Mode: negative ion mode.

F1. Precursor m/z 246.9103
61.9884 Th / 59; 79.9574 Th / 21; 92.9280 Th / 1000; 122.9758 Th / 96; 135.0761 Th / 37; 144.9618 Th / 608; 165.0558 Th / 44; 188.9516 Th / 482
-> Likely inorganic or metal-containing ion. Estimated probability 0.80. Observed at 83 s. Energy setting: 77.

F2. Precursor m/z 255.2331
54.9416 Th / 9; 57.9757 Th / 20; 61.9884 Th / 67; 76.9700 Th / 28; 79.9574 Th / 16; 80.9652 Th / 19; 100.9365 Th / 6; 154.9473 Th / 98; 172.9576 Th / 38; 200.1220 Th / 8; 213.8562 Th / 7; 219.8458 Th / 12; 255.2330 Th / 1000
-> Ion formula C16H31O2-; adduct and structure open. Observed at 83 s. Energy setting: 77.

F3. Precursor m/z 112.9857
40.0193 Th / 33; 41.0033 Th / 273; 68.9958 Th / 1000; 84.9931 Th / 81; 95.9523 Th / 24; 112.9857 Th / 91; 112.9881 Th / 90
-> Likely Trifluoroacetic acid, O=C(O)C(F)(F)F (C2HF3O2, [M-H]-). Likely class: Carboxylic acids and derivatives. Estimated probability 0.81. Observed at 84 s. Energy setting: 77.
Annotated peaks: 112.9857: C2F3O2- (precursor); 68.9958: CF3- loss of CO2
Candidates for C2HF3O2 [M-H]-, with the chance of each: Trifluoroacetic acid, O=C(O)C(F)(F)F (81%); other (19%)

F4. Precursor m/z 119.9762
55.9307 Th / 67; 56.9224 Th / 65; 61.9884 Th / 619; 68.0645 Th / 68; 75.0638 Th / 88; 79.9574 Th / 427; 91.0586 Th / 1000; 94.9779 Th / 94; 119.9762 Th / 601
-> Best ion formula, uncertain: C2H2NO3S-. Estimated probability 0.67. The spectrum may be mixed. Observed at 84 s. Energy setting: 77.

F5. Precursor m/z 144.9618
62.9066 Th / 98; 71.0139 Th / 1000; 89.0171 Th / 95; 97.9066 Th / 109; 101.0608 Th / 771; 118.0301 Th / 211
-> No confident formula. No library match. Observed at 85 s. Energy setting: 77.

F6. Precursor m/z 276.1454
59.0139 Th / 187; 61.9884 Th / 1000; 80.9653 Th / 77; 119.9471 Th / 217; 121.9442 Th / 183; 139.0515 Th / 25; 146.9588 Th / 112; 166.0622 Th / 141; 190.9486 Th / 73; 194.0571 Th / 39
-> Small ions: 59.0139 C2H3O2-. Candidate ion formulas, none certain: C12H22NO6- (33% of fragment height). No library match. Observed at 85 s. Energy setting: 77.

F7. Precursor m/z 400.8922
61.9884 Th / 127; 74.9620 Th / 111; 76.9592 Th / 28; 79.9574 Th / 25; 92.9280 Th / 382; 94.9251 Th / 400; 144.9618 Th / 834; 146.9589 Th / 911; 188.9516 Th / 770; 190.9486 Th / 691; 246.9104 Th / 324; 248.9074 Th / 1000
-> Likely inorganic or metal-containing ion. Estimated probability 0.80. Observed at 86 s. Energy setting: 77.

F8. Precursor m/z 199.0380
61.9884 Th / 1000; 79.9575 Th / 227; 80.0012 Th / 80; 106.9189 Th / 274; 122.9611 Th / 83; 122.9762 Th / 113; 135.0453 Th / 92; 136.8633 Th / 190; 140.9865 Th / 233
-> Likely inorganic or metal-containing ion. Estimated probability 0.80. Observed at 86 s. Energy setting: 77.

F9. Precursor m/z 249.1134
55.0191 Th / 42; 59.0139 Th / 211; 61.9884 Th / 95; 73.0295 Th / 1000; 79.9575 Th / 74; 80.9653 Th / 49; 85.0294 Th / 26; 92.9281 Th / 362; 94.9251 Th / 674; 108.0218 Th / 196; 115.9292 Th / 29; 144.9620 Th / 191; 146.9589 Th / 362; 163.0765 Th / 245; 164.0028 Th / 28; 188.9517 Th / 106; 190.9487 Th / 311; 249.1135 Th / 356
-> Ion C14H17O4-, likely [M-H]- of C14H18O4; structure open. The spectrum may be mixed. Observed at 86 s. Energy setting: 77.

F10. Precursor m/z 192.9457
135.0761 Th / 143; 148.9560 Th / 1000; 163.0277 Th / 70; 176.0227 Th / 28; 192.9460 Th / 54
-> Likely inorganic or metal-containing ion. Estimated probability 0.80. Observed at 86 s. Energy setting: 77.

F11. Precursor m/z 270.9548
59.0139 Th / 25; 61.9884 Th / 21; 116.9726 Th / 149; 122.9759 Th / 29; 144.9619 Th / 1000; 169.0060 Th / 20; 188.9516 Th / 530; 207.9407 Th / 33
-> Likely inorganic or metal-containing ion. Estimated probability 0.80. Observed at 86 s. Energy setting: 77.

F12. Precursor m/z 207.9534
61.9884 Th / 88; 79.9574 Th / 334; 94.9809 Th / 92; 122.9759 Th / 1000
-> Likely inorganic or metal-containing ion. Estimated probability 0.80. Observed at 86 s. Energy setting: 77.

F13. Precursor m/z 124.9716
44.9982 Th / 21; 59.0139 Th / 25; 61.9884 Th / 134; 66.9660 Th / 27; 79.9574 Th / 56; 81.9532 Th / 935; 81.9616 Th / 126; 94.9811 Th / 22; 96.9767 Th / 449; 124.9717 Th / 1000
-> Likely inorganic or metal-containing ion. Estimated probability 0.80. Observed at 86 s. Energy setting: 77.

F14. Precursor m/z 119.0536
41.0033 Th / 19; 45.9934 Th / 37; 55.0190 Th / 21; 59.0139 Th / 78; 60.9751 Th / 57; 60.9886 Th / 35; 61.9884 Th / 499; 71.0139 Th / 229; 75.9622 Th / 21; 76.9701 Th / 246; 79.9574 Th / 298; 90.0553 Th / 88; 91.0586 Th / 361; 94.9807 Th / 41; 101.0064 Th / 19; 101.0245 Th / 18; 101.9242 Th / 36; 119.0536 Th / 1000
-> Precursor loses CO to 91.0586. No confident formula. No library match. Observed at 87 s. Energy setting: 77.

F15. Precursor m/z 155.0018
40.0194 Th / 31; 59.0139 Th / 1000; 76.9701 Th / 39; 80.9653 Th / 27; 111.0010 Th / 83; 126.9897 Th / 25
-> Best ion formula, uncertain: C3H7O5S-. Estimated probability 0.51. Observed at 87 s. Energy setting: 77.
Annotated peaks: 59.0139: C2H3O2- loss of CH4O3S
Candidates for C3H8O5S [M-H]-, with the chance of each: 2,3-dihydroxypropyl hydrogen sulfite, O=S(O)OCC(O)CO (12%); other (88%)

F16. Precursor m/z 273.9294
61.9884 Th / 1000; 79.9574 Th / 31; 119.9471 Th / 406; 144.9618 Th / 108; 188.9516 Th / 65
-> Likely inorganic or metal-containing ion. Estimated probability 0.80. Observed at 87 s. Energy setting: 77.

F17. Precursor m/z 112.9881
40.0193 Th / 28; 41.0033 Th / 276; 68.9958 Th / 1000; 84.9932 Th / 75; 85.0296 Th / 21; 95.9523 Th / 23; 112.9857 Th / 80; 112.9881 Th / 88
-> Ion C4HO4-, likely [M-H]- of C4H2O4; structure open. Observed at 87 s. Energy setting: 77.

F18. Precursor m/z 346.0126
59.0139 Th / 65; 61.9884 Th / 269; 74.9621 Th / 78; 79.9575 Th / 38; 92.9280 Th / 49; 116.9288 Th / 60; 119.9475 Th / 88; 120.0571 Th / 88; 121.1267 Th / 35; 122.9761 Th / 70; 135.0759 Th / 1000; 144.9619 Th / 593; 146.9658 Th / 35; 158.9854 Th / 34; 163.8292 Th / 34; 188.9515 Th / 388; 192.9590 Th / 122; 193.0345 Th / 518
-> Small ions: 120.0571 C6H6N3-, 59.0139 C2H3O2-. No confident formula. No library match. Observed at 87 s. Energy setting: 77.

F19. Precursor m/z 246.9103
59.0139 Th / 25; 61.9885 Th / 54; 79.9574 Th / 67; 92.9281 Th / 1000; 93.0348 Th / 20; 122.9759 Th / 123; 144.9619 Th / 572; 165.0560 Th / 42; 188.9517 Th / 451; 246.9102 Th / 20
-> Likely inorganic or metal-containing ion. Estimated probability 0.80. Observed at 88 s. Energy setting: 77.

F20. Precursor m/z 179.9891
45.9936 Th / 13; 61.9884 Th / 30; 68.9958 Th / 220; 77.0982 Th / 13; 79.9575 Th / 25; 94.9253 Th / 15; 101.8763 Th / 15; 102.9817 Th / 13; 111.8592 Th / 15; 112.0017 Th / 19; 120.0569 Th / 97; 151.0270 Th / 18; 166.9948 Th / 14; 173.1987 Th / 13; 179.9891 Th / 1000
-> Best ion formula, uncertain: C3F6NO-. This scan alone may not settle the call. Estimated probability 0.69. Observed at 88 s. Energy setting: 77.
Annotated peaks: 179.9891: C3F6NO- (precursor); 68.9958: CF3-

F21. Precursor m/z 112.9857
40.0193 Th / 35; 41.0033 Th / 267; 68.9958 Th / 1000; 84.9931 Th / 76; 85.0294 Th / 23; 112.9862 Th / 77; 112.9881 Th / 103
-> Precursor loses CO2 to 68.9958. Small ions: 41.0033 C2HO-. No confident formula. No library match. Observed at 89 s. Energy setting: 77.

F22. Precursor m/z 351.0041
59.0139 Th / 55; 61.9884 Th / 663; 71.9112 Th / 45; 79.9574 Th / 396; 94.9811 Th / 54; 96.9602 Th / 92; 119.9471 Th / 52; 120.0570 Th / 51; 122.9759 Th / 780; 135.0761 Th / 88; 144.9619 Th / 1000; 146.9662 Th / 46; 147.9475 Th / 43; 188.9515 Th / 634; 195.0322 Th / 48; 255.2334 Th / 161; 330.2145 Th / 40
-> Likely inorganic or metal-containing ion. Estimated probability 0.80. Observed at 89 s. Energy setting: 77.

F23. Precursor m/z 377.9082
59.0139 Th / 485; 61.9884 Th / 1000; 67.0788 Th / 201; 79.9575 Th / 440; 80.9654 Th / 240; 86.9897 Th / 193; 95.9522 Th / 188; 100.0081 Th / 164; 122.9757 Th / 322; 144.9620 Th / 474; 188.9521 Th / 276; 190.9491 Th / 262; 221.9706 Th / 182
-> Likely inorganic or metal-containing ion. Estimated probability 0.80. Observed at 89 s. Energy setting: 77.

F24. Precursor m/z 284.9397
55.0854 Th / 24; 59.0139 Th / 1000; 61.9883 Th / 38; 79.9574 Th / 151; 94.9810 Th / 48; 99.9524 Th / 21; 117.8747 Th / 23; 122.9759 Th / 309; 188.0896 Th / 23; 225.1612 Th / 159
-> Likely inorganic or metal-containing ion. This scan alone may not settle the call. Estimated probability 0.78. Observed at 90 s. Energy setting: 77.

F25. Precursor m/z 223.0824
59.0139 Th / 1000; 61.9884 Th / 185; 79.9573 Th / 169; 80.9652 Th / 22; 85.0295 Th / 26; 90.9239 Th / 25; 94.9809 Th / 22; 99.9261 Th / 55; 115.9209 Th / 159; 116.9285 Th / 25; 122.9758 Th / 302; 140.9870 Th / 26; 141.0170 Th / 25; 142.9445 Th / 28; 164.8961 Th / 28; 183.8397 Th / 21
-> Ion formula C8H15O7-; adduct and structure open. This scan alone may not settle the call. Estimated probability 0.95. Observed at 91 s. Energy setting: 77.
Annotated peaks: 59.0139: C2H3O2-

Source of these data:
Sample origin: Mus musculus
Mass spectrometer: Thermo orbitrap exploris 240
Preparation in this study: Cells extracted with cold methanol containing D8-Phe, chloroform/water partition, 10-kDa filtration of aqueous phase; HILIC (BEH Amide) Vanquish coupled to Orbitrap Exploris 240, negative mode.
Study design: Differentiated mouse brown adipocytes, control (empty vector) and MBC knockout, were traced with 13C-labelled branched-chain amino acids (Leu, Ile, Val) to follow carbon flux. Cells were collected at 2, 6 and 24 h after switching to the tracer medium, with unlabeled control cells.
Genotype: control (empty vector)
Treatment: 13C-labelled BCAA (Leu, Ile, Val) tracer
Material: differentiated brown adipocytes
Time: 2 h
Data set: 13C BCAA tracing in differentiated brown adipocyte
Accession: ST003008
